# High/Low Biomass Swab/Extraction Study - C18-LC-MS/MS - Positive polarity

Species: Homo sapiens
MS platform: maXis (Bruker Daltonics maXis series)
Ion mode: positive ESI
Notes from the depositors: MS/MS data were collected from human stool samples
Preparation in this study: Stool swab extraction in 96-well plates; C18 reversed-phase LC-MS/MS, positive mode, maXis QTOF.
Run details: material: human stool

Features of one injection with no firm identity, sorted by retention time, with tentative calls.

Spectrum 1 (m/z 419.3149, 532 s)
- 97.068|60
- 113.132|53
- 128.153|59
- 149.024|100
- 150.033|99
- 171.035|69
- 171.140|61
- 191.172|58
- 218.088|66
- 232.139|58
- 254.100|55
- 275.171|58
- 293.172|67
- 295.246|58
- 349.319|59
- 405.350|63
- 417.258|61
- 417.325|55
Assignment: Ion formula probably C26H43O4+. A better scan would help confirm this. Some main peaks are unassigned, so the spectrum may be mixed.

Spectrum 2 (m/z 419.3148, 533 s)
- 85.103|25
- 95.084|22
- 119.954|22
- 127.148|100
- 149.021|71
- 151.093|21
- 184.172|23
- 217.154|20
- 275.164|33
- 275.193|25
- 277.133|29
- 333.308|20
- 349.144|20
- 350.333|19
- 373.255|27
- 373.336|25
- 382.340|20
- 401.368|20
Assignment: Ion formula probably C26H43O4+. Some main peaks are unassigned, so the spectrum may be mixed.

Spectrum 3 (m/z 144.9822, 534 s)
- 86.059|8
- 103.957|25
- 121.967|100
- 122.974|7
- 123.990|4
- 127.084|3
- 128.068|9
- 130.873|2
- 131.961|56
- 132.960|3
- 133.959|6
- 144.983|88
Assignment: Likely inorganic or metal-containing ion. Confidence 0.80.

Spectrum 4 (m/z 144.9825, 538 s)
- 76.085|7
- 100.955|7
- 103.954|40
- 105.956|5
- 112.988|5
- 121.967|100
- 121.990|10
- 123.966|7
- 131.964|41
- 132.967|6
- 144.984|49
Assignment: Likely iron adduct ion: FeC3H7NO2+. Confidence 0.95.

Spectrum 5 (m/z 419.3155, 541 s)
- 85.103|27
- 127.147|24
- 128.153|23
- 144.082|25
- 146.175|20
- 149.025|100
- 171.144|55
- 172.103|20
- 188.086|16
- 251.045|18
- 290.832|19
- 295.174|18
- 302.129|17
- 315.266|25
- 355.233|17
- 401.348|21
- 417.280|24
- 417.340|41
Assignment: Ion formula probably C26H43O4+. Some main peaks are unassigned, so the spectrum may be mixed.

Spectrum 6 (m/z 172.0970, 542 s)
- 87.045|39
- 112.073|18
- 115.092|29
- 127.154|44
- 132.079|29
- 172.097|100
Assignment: Ion formula probably C8H14NO3+.

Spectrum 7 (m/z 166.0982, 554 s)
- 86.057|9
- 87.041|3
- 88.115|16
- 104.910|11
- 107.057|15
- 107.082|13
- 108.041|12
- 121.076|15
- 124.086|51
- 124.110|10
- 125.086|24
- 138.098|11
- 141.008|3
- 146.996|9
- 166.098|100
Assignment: Ion formula probably C8H12N3O+. A better scan would help confirm this.

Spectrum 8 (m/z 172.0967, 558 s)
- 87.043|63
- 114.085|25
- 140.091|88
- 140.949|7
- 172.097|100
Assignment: Ion formula probably C8H14NO3+. A better scan would help confirm this.

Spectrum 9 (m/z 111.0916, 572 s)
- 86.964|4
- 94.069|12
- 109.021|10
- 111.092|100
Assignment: Ion formula probably C6H11N2+.

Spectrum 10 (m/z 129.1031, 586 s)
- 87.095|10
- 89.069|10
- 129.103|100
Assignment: Ion formula probably C6H13N2O+. A better scan would help confirm this.

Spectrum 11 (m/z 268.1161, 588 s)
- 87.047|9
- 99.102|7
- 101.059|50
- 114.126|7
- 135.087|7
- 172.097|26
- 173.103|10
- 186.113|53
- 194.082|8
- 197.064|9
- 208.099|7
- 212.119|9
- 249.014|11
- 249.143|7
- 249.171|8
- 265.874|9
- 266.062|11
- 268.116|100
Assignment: Ion C11H19NNaO5+, likely [M+Na]+ of C11H19NO5; structure open. Likely class: Carboxylic acids and derivatives. A better scan would help confirm this. Confidence 0.85.
Ranked candidates for C11H19NO5 [M+Na]+: CCC(=O)OCCN(CCOC(C)=O)C(C)=O (in silico) (9%); 2-[formyl(2-propanoyloxyethyl)amino]ethyl propanoate, CCC(=O)OCCN(C=O)CCOC(=O)CC (8%); not listed (83%)
Annotated peaks: 101.059 C5H9O2+; 172.097 C8H14NO3+; 186.113 C9H16NO3+; 194.082 C10H12NO3+; 208.099 C11H14NO3+; 268.116 C11H19NNaO5+ (precursor)

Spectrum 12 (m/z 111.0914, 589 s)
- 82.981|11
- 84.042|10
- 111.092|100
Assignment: Ion formula probably C6H11N2+. Another ion of the same compound would help confirm this.

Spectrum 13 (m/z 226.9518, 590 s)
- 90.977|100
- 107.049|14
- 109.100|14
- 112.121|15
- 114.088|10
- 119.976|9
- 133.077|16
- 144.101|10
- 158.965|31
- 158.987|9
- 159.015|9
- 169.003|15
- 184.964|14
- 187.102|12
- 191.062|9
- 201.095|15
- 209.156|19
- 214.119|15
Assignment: Likely salt cluster ion: C3HO4F3Na3+. A better scan would help confirm this. Confidence 0.95.

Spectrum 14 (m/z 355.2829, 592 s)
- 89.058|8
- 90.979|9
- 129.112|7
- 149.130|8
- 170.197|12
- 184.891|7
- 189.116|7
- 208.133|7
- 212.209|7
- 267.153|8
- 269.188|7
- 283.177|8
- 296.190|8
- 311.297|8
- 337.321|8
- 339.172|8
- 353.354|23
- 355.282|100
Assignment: Low-mass fragments fit 89.058 C4H9O2+. Often a marker: 89.058 (polyethylene glycol unit); isomers are possible. No confident formula. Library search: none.

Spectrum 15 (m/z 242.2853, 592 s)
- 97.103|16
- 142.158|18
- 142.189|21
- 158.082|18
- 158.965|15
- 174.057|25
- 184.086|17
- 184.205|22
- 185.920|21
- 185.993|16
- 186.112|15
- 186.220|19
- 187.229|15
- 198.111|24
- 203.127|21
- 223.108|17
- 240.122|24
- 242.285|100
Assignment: Ion formula probably C16H36N+. Some main peaks are unassigned, so the spectrum may be mixed.

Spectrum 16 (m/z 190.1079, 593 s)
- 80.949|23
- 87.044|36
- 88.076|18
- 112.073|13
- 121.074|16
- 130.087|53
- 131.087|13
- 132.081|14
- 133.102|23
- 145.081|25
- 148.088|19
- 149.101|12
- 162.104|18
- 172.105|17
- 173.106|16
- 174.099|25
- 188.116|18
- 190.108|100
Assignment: Ion formula probably C8H16NO4+.

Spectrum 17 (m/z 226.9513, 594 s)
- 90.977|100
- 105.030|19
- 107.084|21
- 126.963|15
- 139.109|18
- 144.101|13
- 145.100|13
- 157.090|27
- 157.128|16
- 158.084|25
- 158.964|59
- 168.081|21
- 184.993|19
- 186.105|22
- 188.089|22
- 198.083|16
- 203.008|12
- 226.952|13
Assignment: Likely salt cluster ion: C3HO4F3Na3+. A better scan would help confirm this. Confidence 0.95.

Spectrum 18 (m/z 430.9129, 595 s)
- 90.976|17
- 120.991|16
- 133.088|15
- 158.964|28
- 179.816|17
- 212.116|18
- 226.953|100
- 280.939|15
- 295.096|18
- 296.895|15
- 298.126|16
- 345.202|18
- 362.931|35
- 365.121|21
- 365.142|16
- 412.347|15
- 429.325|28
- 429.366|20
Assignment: Likely inorganic or metal-containing ion. A better scan would help confirm this. Confidence 0.54.

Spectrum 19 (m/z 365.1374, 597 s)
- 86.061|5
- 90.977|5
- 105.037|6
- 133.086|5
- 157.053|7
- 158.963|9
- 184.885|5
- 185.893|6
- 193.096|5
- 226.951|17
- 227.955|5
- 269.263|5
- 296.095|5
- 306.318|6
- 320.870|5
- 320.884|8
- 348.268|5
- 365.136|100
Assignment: Ion formula probably C20H22NaO5+. Another ion of the same compound would help confirm this.

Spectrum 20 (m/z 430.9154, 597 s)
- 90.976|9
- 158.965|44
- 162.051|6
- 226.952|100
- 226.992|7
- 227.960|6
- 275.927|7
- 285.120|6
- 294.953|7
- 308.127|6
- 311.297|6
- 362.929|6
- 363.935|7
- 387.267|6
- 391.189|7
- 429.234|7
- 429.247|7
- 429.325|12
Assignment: Likely inorganic or metal-containing ion. A better scan would help confirm this. Confidence 0.76.

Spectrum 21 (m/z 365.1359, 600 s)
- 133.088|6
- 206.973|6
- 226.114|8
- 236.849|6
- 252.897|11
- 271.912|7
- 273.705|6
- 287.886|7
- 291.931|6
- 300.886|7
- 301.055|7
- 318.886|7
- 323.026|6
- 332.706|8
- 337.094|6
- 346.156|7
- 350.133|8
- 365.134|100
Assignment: Ion formula probably C20H22NaO5+. Another ion of the same compound would help confirm this.
